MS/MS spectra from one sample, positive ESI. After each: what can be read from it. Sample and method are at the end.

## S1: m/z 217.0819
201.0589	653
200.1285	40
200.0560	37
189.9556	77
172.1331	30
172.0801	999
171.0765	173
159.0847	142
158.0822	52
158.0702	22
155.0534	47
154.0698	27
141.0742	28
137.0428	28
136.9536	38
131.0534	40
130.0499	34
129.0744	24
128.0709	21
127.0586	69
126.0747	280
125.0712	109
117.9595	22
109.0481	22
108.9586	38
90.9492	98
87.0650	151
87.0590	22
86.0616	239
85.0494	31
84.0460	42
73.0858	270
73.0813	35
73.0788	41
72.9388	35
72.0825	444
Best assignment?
Composition C8H13N2O5+; not identified further. This scan alone may not settle the call. Much of the strong signal is not assigned to this ion. Eluted at 2.5 min.

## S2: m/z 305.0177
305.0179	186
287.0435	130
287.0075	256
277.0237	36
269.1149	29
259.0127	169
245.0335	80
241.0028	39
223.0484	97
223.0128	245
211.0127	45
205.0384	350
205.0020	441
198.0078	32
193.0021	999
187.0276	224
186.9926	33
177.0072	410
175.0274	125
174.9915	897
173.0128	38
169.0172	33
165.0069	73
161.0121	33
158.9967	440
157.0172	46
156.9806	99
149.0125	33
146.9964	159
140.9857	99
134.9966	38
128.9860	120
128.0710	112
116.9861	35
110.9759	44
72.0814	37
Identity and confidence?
Reads as metal adduct ion. Eluted at 2.5 min.

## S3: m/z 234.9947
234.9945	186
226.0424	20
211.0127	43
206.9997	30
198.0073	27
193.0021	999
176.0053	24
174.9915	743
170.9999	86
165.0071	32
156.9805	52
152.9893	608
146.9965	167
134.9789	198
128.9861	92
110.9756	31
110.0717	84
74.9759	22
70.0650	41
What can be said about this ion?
Probably not a sample metabolite as such: calcium adduct ion, CaC6H11O5S+. Eluted at 2.5 min.

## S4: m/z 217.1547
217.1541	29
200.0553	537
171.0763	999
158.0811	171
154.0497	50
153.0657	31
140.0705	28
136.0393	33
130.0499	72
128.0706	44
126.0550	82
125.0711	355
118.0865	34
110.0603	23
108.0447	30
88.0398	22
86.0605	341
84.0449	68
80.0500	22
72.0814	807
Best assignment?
Ion C10H21N2O3+, likely [M+H]+ of C10H20N2O3; structure open. Much of the strong signal is not assigned to this ion. Eluted at 2.5 min.

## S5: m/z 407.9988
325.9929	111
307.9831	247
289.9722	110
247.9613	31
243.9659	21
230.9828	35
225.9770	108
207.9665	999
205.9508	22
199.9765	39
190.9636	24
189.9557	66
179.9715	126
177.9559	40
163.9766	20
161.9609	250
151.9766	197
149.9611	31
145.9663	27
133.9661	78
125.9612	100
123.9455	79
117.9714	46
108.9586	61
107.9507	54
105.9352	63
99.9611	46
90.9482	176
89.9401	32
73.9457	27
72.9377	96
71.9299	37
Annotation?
Reads as inorganic or metal-containing ion. Eluted at 2.5 min.

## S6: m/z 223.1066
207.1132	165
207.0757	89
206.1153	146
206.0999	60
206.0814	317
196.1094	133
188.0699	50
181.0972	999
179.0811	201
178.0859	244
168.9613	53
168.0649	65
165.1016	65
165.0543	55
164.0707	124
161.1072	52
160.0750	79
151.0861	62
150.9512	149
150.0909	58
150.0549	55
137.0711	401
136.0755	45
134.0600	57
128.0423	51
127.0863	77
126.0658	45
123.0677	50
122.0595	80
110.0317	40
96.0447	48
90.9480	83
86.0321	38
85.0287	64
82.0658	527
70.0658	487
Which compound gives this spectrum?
Precursor loses NH3 to 206.0814, C2H2O to 181.0972, CH3NO to 178.0859. Fragments with one fitting formula: 161.1072 C10H13N2+, 137.0711 C7H9N2O+, 85.0287 C4H5O2+, 82.0658 C5H8N+. Formula: undetermined. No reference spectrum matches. Eluted at 2.6 min.

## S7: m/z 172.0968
157.0975	284
156.1022	72
156.0655	243	C7H10NO3+ loss of CH4
148.9776	50
139.0867	364
138.0551	80	C7H8NO2+ loss of CH6O
132.1019	243
132.0660	59	C5H10NO3+ loss of C3H4
129.0246	239
128.1072	999	C7H14NO+ loss of CO2
128.0707	194	C6H10NO2+ loss of C2H4O
128.0166	59
118.0500	50	C4H8NO3+ loss of C4H6
117.9599	76
115.0755	184	C6H11O2+ loss of C2H3NO
114.0917	396	C6H12NO+ loss of C2H2O2
114.0553	213	C5H8NO2+ loss of C3H6O
113.0600	101	C6H9O2+ loss of C2H5NO
113.0300	63
110.0604	68	C6H8NO+ loss of C2H6O2
100.1125	94	C6H14N+ loss of C2O3
97.0656	104	C6H9O+ loss of C2H5NO2
97.0290	51	C5H5O2+ loss of C3H9NO
96.0813	502	C6H10N+ loss of C2H4O3
96.0449	54	C5H6NO+ loss of C3H8O2
90.9484	87
86.0970	66	C5H12N+ loss of C3H2O3
86.0607	298	C4H8NO+ loss of C4H6O2
85.0403	120
79.0548	83	C6H7+ loss of C2H7NO3
74.0607	77	C3H8NO+ loss of C5H6O2
73.0654	61	C4H9O+ loss of C4H5NO2
72.9377	64
72.0813	54	C4H10N+ loss of C4H4O3
72.0451	79	C3H6NO+ loss of C5H8O2
70.0659	96	C4H8N+ loss of C4H6O3
Identity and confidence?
Ion C8H14NO3+, likely [M+H]+ of C8H13NO3; structure open. Eluted at 2.7 min.

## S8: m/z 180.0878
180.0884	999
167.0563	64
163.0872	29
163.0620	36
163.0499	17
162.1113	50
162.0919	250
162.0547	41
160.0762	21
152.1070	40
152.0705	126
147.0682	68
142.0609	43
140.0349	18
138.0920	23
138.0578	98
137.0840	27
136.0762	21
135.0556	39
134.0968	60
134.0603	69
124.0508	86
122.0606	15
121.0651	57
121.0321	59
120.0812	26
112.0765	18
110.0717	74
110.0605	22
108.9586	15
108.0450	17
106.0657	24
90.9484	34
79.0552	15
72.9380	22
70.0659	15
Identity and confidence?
Tentative composition C7H10N5O+. This spectrum alone may not be enough to confirm it. Eluted at 2.7 min.

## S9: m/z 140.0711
140.0702	999	precursor
138.0547	7
134.9965	8
129.9789	8
126.0549	18	C6H8NO2+ loss of CH2
125.0473	80	C6H7NO2+•
122.0603	53	C7H8NO+ loss of H2O
121.0182	18
116.9725	73
116.9663	134
116.0055	28
114.0893	19
112.0759	32	C6H10NO+ loss of CO
112.0396	295	C5H6NO2+ loss of C2H4
112.0134	67
110.0604	15	C6H8NO+ loss of CH2O
108.0445	8
103.0080	8
98.9560	7
98.0606	35	C5H8NO+ loss of C2H2O
96.0449	9
95.0496	7
95.0093	9
94.0656	34	C6H8N+ loss of CH2O2
94.0292	34	C5H4NO+ loss of C2H6O
86.0606	46	C4H8NO+ loss of C3H2O
86.0041	16
84.0813	8
84.0642	8
84.0450	11
81.0341	9
80.9457	22
80.0501	14	C5H6N+ loss of C2H4O2
79.0218	7
74.0971	175
70.0658	14	C4H8N+ loss of C3H2O2
Annotation?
Ion C7H10NO2+, likely [M+H]+ of C7H9NO2; structure open. Eluted at 2.7 min.

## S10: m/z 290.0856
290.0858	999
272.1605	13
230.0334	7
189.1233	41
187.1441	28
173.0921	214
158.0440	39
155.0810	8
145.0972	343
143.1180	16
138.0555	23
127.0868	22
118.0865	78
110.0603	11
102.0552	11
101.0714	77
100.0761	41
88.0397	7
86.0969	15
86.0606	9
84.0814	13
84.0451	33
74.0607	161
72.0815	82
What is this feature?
Precursor loses C5H8O4 to 158.0440. Fragments with one fitting formula: 138.0555 C7H8NO2+, 127.0868 C6H11N2O+, 118.0865 C5H12NO2+, 101.0714 C4H9N2O+, 100.0761 C5H10NO+, 84.0451 C4H6NO+, 74.0607 C3H8NO+. Formula: undetermined. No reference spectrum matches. Eluted at 2.8 min.

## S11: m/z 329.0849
329.0840	999	precursor
214.1182	68
213.0871	13
201.0090	12
197.0925	18
196.0606	53
185.0423	88	C6H10NaO5+ loss of C6H8O4
178.0714	11
169.0970	36
167.0315	549	C6H8NaO4+ loss of C6H10O5
151.0818	43
150.0774	61
149.0214	19
143.0811	12
116.0708	95
97.0289	25	C5H5O2+
72.0814	123
70.0657	41
Annotation?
Tentative composition C12H18NaO9+. Eluted at 2.8 min.
Candidates for C12H18O9 [M+Na]+, with the chance of each: CC1OC(CO)=C(OC2OC(CO)C(O)C(O)C2O)C1=O (5%) | Penicitriketo, CC(=O)C1(O)C=C(OC2OC(CO)C(O)C(O)C2O)CO1 (5%) | not listed (90%)

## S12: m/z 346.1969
330.1655	24
235.0923	281	C8H15N2O6+ loss of C7H13N
231.1168	27
217.0823	65	C8H13N2O5+ loss of C7H15NO
215.1389	316	C10H19N2O3+ loss of C5H9NO3
197.1285	29
187.1442	548	C9H19N2O2+ loss of C6H9NO4
152.1078	43	C9H14NO+ loss of C6H14N2O5
142.1228	191	C8H16NO+
142.0865	69	C7H12NO2+
136.0622	41
134.0451	72	C4H8NO4+
124.0761	56	C7H10NO+
119.0821	27
101.0714	71	C4H9N2O+
86.0970	999	C5H12N+
84.0452	58	C4H6NO+
74.0607	358	C3H8NO+
72.0813	41	C4H10N+
Annotation?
Tentative composition C15H28N3O6+. Eluted at 2.8 min.
Candidates for C15H27N3O6 [M+H]+, with the chance of each: CCC(C)C(NC(=O)C(NC(=O)C(C)NC(C)=O)C(C)O)C(=O)O (in silico) (12%) | not listed (88%)

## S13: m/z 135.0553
135.0553	999	precursor
107.0607	446	C6H7N2+ loss of CO
106.0529	42
80.0501	150	C5H6N+ loss of C2HNO
Annotation?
Ion C7H7N2O+, likely [M+H]+ of C7H6N2O; structure open. Eluted at 2.9 min.

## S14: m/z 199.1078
184.0969	999
183.0772	32
177.9564	24
173.1286	94
159.0765	374	C6H11N2O3+ loss of C3H4
156.1016	55	C8H14NO2+ loss of HNCO
155.9748	30
155.1180	106	C8H15N2O+ loss of CO2
155.0818	25
149.0123	26
131.0018	20
130.0500	126	C5H8NO3+ loss of C4H7N
128.1070	25
116.0346	93	C4H6NO3+ loss of C5H9N
114.0555	44	C5H8NO2+ loss of C4H7NO
113.0714	57	C5H9N2O+ loss of C4H6O2
112.0759	21
102.0553	46	C4H8NO2+ loss of C5H7NO
98.0605	21
95.0496	20
87.0557	28
86.0970	218	C5H12N+ loss of C4H3NO3
86.0606	28
84.0450	269	C4H6NO+ loss of C5H9NO2
72.0815	800	C4H10N+ loss of C5H5NO3
70.0659	127	C4H8N+ loss of C5H7NO3
What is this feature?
Composition C9H15N2O3+; not identified further. Eluted at 3.0 min.

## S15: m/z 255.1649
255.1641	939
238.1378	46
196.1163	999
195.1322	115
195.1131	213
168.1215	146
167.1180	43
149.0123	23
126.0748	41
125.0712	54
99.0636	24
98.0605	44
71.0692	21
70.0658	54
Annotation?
Fragments with one fitting formula: 70.0658 C4H8N+. Formula: undetermined. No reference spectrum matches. Eluted at 3.0 min.

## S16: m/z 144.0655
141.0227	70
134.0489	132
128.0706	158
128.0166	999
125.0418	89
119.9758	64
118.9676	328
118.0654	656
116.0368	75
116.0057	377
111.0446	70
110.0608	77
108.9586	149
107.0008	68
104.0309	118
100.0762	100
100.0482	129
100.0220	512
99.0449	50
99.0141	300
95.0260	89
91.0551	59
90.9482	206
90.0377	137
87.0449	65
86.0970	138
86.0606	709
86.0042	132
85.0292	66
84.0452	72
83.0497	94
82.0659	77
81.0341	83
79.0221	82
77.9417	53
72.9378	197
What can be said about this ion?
Tentative composition C6H10NO3+. Much of the strong signal is not assigned to this ion. Eluted at 3.0 min.

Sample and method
Species: Streptomyces sp. 11-1-2
Mass spectrometer: Q Exactive
Sample metadata: time: 14 days; medium: modified maltose-yeast extract-malt extract agar; genotype: wild type; strain: 11-1-2; material: agar culture ethyl acetate extract
Title: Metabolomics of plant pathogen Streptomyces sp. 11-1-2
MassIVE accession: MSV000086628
